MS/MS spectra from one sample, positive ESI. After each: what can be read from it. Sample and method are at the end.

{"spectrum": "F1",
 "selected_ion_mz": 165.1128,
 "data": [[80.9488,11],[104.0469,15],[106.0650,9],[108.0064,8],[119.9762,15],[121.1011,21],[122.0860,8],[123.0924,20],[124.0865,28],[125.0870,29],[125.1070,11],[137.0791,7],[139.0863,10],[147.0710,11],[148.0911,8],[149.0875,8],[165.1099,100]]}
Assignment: Small ions: 123.0924 C7H11N2+, 106.0650 C7H8N+. Formula: undetermined. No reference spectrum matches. Elutes at 14.5 min.

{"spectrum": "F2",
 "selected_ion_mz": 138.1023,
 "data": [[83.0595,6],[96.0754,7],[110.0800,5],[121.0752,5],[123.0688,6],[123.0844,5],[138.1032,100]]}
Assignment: Tentative composition C7H12N3+. A better scan would help confirm this. Elutes at 14.5 min.

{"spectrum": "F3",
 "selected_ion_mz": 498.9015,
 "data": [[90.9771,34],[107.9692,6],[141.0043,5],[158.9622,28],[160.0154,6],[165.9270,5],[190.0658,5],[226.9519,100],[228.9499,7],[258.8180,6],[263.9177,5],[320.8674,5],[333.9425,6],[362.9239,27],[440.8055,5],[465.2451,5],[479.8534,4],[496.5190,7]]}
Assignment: Reads as inorganic or metal-containing ion. Elutes at 14.5 min.

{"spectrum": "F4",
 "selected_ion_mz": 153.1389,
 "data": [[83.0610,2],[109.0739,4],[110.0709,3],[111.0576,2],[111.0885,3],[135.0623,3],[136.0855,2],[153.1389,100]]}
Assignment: Tentative composition C9H17N2+. Elutes at 14.6 min.

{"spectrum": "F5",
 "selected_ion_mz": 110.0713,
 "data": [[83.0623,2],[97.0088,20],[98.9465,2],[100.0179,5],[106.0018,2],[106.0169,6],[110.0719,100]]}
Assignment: Likely formula C5H7N3 ([M+H]+, ion C5H8N3+). Elutes at 14.6 min.

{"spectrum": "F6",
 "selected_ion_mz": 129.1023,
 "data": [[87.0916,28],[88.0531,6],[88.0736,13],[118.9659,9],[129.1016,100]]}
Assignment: Tentative composition C6H13N2O+. Elutes at 14.6 min.
Peaks: 87.0916 C4H11N2+; 129.1016 C6H13N2O+ precursor

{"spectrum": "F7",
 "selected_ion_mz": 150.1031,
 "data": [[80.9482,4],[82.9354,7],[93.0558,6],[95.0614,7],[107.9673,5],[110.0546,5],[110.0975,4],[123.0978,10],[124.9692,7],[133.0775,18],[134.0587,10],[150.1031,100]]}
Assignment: Composition C8H12N3+; not identified further. A better scan would help confirm this. Elutes at 14.6 min.

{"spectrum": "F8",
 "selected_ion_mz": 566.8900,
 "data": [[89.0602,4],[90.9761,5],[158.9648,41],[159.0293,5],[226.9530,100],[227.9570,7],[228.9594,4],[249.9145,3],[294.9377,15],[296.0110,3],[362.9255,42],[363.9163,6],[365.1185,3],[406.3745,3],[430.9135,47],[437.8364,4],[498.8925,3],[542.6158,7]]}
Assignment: Reads as inorganic or metal-containing ion. Elutes at 14.6 min.

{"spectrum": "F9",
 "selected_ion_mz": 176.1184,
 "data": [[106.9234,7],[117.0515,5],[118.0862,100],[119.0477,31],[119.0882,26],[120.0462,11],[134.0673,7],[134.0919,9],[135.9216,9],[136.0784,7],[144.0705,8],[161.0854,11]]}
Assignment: Tentative composition C10H14N3+. A better scan would help confirm this. Some main peaks are unassigned, so the spectrum may be mixed. Elutes at 14.6 min.

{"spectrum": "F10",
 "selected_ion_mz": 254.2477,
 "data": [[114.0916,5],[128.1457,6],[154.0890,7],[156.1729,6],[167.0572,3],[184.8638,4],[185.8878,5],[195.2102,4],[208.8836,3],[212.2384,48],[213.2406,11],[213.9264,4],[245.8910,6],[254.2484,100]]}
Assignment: Likely formula C16H31NO ([M+H]+, ion C16H32NO+). Elutes at 14.6 min.
Peaks: 114.0916 C6H12NO+; 212.2384 C14H30N+; 254.2484 C16H32NO+ precursor

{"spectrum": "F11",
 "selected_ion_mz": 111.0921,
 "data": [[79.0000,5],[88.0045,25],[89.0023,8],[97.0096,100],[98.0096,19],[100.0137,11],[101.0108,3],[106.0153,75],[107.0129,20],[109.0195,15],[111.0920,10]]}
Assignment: Tentative composition C6H11N2+. A better scan would help confirm this. Some main peaks are unassigned, so the spectrum may be mixed. Elutes at 14.6 min.

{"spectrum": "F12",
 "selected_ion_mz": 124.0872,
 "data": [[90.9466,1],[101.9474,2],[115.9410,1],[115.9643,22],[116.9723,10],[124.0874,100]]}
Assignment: Reads as inorganic or metal-containing ion. Elutes at 14.6 min.

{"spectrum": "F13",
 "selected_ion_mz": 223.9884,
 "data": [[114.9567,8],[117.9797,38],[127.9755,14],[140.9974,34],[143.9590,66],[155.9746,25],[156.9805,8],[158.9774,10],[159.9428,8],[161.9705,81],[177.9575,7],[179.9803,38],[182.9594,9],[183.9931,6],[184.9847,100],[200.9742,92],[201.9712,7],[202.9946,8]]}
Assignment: Reads as inorganic or metal-containing ion. Elutes at 14.6 min.

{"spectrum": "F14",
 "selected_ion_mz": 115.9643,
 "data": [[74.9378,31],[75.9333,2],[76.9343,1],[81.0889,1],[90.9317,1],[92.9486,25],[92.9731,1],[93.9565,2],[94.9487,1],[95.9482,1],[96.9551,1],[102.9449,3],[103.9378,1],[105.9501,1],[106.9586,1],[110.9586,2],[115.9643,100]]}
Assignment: Reads as inorganic or metal-containing ion. Elutes at 14.7 min.

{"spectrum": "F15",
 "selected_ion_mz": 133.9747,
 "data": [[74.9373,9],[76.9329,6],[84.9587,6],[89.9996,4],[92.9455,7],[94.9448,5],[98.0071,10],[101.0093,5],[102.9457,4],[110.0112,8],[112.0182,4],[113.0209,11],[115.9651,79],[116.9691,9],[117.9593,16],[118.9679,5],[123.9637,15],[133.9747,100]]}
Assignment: Reads as inorganic or metal-containing ion. Elutes at 14.7 min.

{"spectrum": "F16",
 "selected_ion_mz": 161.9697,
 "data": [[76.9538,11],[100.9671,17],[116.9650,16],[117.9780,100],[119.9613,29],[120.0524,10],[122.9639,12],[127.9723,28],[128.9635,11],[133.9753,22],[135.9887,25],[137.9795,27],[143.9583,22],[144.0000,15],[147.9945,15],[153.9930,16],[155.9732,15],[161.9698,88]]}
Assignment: Reads as inorganic or metal-containing ion. Elutes at 14.7 min.

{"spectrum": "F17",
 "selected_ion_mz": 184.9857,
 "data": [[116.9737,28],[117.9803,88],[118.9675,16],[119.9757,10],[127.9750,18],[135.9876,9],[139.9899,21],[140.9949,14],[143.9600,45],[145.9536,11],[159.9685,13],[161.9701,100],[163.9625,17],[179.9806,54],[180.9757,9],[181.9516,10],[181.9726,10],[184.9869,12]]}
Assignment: Reads as inorganic or metal-containing ion. Elutes at 14.7 min.

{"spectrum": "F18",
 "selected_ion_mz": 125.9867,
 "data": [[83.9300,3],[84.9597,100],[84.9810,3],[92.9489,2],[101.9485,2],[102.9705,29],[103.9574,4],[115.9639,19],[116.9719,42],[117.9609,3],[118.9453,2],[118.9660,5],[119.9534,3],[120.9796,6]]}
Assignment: Reads as inorganic or metal-containing ion. Elutes at 14.7 min.

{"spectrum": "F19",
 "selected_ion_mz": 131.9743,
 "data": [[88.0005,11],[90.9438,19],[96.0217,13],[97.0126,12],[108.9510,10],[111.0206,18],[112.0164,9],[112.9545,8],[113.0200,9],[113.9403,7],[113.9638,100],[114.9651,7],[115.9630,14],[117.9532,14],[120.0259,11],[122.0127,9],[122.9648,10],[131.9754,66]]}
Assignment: Reads as inorganic or metal-containing ion. Elutes at 14.7 min.

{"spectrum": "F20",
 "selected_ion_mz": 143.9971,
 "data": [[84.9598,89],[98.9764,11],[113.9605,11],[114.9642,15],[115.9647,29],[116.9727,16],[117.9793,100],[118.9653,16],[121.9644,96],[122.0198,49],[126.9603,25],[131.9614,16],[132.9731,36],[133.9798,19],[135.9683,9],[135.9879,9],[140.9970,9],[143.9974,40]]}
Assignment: Reads as inorganic or metal-containing ion. Elutes at 14.7 min.

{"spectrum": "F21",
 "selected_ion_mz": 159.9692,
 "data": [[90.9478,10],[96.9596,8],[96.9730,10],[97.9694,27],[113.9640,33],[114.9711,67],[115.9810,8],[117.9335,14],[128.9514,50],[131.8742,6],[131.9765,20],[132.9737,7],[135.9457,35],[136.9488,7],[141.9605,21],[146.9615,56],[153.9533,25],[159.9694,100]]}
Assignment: Reads as inorganic or metal-containing ion. Elutes at 14.8 min.

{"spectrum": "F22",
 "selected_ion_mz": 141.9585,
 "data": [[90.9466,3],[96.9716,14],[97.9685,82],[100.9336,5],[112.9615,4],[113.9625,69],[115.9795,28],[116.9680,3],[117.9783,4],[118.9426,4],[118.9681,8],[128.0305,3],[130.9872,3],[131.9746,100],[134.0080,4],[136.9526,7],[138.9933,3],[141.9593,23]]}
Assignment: Reads as inorganic or metal-containing ion. Elutes at 14.8 min.

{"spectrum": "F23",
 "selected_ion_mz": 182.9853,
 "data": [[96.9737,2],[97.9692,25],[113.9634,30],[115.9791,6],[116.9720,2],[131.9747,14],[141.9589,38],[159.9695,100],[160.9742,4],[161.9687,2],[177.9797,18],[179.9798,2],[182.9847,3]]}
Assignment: Reads as inorganic or metal-containing ion. Elutes at 14.8 min.

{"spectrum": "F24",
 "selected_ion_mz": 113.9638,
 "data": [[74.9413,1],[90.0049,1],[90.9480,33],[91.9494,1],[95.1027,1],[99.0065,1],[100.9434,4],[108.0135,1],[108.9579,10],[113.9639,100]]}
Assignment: Reads as inorganic or metal-containing ion. Elutes at 14.8 min.

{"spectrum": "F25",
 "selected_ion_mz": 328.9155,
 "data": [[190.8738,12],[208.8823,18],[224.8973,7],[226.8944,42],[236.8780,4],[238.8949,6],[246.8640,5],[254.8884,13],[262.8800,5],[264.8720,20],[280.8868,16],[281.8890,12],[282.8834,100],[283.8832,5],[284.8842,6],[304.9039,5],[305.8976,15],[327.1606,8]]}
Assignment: Reads as inorganic or metal-containing ion. Elutes at 14.8 min.

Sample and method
Source: Citrus sinensis
Mass spectrometer: maXis 4G
Study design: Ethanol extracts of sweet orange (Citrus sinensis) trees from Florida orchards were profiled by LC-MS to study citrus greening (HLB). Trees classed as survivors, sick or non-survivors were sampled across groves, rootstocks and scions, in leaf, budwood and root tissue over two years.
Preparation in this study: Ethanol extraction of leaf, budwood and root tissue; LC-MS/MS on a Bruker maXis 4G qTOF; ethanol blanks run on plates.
Sample metadata: extract: ethanol; material: Leaf; strain: Valencia scion; health: Sick; disease rating: 3; setting: orchard grove; genotype: rootstock Swingle
Project: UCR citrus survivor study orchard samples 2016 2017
